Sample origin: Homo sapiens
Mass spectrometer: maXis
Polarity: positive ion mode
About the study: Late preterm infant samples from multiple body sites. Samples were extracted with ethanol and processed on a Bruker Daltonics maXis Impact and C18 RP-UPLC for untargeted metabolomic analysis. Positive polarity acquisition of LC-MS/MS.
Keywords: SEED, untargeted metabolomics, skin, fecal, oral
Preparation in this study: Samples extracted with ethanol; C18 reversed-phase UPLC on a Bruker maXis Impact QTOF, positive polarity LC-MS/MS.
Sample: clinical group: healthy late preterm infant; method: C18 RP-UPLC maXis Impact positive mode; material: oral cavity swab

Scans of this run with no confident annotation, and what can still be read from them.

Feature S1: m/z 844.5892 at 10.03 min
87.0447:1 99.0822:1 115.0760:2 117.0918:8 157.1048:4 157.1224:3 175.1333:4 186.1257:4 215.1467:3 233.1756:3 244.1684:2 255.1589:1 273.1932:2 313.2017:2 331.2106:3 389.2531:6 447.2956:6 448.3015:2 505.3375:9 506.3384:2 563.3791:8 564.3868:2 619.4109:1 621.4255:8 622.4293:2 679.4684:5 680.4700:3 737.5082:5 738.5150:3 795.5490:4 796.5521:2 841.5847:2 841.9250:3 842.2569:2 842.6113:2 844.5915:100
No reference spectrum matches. Formula: undetermined. Fragments with one fitting formula: 99.0822 C6H11O+, 87.0447 C4H7O2+.

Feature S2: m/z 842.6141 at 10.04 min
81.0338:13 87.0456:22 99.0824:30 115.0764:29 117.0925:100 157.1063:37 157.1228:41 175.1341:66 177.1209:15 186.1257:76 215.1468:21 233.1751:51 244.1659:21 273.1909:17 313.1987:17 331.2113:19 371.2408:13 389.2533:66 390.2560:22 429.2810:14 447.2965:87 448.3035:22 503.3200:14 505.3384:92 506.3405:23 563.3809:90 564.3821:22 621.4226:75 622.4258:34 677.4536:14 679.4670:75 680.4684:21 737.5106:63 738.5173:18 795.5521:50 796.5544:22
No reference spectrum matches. Formula: undetermined. Fragments with one fitting formula: 99.0824 C6H11O+, 87.0456 C4H7O2+.

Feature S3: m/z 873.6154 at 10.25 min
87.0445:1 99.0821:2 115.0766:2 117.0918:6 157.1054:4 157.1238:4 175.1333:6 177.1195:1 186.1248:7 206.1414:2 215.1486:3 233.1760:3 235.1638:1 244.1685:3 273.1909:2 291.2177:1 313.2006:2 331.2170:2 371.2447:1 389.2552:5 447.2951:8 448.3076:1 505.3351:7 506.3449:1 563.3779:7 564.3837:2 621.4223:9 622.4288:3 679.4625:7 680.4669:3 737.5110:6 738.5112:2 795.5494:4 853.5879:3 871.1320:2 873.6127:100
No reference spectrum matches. Formula: undetermined. Fragments with one fitting formula: 99.0821 C6H11O+, 87.0445 C4H7O2+.

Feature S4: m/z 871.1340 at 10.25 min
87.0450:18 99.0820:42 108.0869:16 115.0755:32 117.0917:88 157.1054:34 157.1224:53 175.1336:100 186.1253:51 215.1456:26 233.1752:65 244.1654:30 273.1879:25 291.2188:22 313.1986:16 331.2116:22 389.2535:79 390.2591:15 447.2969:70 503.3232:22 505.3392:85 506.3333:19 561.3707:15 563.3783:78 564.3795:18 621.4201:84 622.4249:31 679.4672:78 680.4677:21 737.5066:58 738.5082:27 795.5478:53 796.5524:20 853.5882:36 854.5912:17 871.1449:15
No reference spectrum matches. Formula: undetermined. Fragments with one fitting formula: 87.0450 C4H7O2+.

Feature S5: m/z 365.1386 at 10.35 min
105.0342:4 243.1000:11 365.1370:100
Best ion formula, uncertain: C20H22NaO5+. Confidence 0.63.
Annotated peaks: 105.0342: C7H5O+; 365.1370: C20H22NaO5+ (precursor)
Structure candidates for C20H22O5 [M+Na]+, most likely first: Di(propylene glycol) dibenzoate, CC(COCC(C)OC(=O)c1ccccc1)OC(=O)c1ccccc1: 29%; 2-(2-benzoyloxypropoxy)propyl benzoate, CC(COC(=O)c1ccccc1)OCC(C)OC(=O)c1ccccc1: 9%; 3-(3-benzoyloxypropoxy)propyl benzoate, O=C(OCCCOCCCOC(=O)c1ccccc1)c1ccccc1: 6%; [2-(benzoyloxymethyl)-2-(hydroxymethyl)butyl] benzoate, CCC(CO)(COC(=O)c1ccccc1)COC(=O)c1ccccc1: 5%; none of these: 51%

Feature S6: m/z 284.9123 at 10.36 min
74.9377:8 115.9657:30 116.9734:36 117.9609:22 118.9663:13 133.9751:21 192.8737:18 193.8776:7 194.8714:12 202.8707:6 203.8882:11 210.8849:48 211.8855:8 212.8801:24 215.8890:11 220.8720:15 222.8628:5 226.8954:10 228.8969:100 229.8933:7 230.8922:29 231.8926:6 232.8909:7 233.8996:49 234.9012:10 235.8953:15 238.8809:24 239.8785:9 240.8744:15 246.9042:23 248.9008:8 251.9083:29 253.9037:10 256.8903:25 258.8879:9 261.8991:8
Likely inorganic or metal-containing ion. Confidence 0.80.

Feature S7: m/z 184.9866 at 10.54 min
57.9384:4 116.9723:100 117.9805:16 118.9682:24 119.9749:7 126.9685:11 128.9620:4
Likely inorganic or metal-containing ion. Confidence 0.80.

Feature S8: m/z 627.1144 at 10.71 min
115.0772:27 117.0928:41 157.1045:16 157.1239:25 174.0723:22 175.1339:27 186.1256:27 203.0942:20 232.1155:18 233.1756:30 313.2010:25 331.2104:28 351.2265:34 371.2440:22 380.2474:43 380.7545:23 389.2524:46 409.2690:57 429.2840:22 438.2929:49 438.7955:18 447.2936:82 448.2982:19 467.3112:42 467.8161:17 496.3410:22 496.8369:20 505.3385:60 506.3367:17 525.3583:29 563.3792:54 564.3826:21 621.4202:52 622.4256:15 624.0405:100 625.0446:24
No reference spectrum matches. Formula: undetermined. Fragments with one fitting formula: 117.0928 C6H13O2+, 115.0772 C6H11O2+.

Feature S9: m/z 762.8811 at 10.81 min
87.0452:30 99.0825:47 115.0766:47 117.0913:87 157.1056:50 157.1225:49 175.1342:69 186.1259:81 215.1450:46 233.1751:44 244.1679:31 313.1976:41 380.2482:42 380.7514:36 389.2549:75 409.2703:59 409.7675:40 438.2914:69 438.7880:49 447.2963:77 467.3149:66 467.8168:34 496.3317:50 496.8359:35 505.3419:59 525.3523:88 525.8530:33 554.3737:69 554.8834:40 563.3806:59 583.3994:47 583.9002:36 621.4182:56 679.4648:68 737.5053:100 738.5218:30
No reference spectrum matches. Formula: undetermined. Fragments with one fitting formula: 99.0825 C6H11O+, 87.0452 C4H7O2+.

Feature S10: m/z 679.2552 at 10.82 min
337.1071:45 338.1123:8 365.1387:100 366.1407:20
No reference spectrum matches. Tentative formulas, best first: C40H39O10+ (score 0.22, explains 90%).

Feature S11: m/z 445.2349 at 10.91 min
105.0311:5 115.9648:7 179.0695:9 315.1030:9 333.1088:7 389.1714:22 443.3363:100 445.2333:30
Best ion formula, uncertain: C20H39NaO7P+. Some main peaks are unassigned, so the spectrum may be mixed.

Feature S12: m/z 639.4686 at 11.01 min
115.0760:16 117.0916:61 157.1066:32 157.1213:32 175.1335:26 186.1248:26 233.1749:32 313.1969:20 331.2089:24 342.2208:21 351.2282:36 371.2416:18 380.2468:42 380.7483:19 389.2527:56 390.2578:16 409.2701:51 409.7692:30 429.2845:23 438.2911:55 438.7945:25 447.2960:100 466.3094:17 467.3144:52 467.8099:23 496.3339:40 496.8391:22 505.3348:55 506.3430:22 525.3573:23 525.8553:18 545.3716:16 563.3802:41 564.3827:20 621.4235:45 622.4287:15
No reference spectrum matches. Formula: undetermined.

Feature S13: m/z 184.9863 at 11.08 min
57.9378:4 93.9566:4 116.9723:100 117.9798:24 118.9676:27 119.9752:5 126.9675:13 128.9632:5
Likely inorganic or metal-containing ion. Confidence 0.80.

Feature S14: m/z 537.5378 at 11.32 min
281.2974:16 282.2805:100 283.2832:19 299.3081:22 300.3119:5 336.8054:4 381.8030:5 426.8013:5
[M+H]+ of C34H68N2O2; a weak lead is N-[2-(hexadecanoylamino)ethyl]hexadecanamide, CCCCCCCCCCCCCCCC(=O)NCCNC(=O)CCCCCCCCCCCCCCC or something close to it. Confidence 0.66.
Annotated peaks: 281.2974: C18H37N2+; 282.2805: C18H36NO+; 299.3081: C18H39N2O+
Structure candidates for C34H68N2O2 [M+H]+, most likely first: N-[2-(hexadecanoylamino)ethyl]hexadecanamide, CCCCCCCCCCCCCCCC(=O)NCCNC(=O)CCCCCCCCCCCCCCC: 66%; none of these: 34%

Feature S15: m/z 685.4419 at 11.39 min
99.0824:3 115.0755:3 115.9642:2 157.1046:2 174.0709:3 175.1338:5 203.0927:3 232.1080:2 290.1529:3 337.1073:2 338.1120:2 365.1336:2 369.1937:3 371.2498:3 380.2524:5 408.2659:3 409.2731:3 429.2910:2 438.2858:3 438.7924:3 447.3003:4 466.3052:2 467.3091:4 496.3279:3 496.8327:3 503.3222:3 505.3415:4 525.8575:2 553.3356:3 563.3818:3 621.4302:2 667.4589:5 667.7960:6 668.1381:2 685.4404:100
Best ion formula, uncertain: C42H63NaO4P+. This ion alone may not settle the call.

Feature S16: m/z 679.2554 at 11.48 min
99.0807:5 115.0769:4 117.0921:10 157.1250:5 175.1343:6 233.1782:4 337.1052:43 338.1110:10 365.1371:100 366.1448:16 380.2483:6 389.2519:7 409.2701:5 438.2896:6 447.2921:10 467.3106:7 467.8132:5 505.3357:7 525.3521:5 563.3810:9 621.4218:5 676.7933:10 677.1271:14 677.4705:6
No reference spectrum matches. Tentative formulas, best first: C33H43O15+ (score 0.11, explains 68%).
